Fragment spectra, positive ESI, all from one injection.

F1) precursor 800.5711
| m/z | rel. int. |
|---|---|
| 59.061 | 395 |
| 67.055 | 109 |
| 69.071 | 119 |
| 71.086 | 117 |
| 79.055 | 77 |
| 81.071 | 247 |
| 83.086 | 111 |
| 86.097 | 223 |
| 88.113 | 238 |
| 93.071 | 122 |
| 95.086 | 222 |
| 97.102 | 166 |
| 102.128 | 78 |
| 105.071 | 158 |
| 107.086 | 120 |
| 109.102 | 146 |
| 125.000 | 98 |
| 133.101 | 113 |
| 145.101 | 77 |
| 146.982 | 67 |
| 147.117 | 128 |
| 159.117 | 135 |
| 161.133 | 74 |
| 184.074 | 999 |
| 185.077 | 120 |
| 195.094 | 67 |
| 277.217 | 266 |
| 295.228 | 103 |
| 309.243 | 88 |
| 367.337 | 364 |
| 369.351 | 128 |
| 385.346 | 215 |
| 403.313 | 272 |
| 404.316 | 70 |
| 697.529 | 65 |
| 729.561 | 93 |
Small ions: 161.133 C12H17+, 159.117 C12H15+, 147.117 C11H15+, 145.101 C11H13+, 133.101 C10H13+, 109.102 C8H13+, 107.086 C8H11+, 105.071 C8H9+, 102.128 C6H16N+, 97.102 C7H13+, 95.086 C7H11+, 93.071 C7H9+, 88.113 C5H14N+, 86.097 C5H12N+, 83.086 C6H11+, 81.071 C6H9+, 79.055 C6H7+, 71.086 C5H11+, 69.071 C5H9+, 67.055 C5H7+, 59.061 C2H7N2+. Formula: undetermined. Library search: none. Eluted at 620 s.

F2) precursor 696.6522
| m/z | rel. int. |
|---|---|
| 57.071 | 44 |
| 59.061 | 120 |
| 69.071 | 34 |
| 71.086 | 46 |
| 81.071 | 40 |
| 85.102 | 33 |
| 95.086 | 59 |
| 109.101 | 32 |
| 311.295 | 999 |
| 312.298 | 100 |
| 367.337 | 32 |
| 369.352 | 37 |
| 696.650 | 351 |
Formula candidates: C43H86NO5+ (86% of fragment height). Assuming C43H86NO5+: fragment formulas: 311.295 C20H39O2+, 95.086 C7H11+, 81.071 C6H9+, 71.086 C5H11+, 57.071 C4H9+. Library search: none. Eluted at 636 s.

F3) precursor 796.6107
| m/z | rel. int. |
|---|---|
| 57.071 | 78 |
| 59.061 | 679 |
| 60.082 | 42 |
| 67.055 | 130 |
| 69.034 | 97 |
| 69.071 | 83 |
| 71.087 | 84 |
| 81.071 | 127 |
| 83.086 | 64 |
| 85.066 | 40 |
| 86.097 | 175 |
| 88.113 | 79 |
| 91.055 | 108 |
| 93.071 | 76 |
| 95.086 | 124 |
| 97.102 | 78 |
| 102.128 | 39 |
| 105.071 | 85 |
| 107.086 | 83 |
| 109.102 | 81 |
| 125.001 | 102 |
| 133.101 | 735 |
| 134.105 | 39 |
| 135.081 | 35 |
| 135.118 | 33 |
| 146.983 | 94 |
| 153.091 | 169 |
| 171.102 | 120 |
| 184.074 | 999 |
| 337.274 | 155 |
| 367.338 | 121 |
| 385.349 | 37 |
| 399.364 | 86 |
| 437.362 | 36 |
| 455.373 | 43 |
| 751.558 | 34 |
Small ions: 133.101 C10H13+, 109.102 C8H13+, 107.086 C8H11+, 105.071 C8H9+, 97.102 C7H13+, 95.086 C7H11+, 93.071 C7H9+, 91.055 C7H7+, 88.113 C5H14N+, 86.097 C5H12N+, 83.086 C6H11+, 81.071 C6H9+, 71.087 C5H11+, 69.071 C5H9+, 69.034 C4H5O+, 67.055 C5H7+, 59.061 C2H7N2+, 57.071 C4H9+. Formula: undetermined. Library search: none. Eluted at 613 s.

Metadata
Organism: Homo sapiens
Preparation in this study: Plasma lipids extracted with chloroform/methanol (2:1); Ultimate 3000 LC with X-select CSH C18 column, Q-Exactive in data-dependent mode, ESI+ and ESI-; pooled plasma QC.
Material: plasma
Extract: chloroform/methanol (2:1)
Project: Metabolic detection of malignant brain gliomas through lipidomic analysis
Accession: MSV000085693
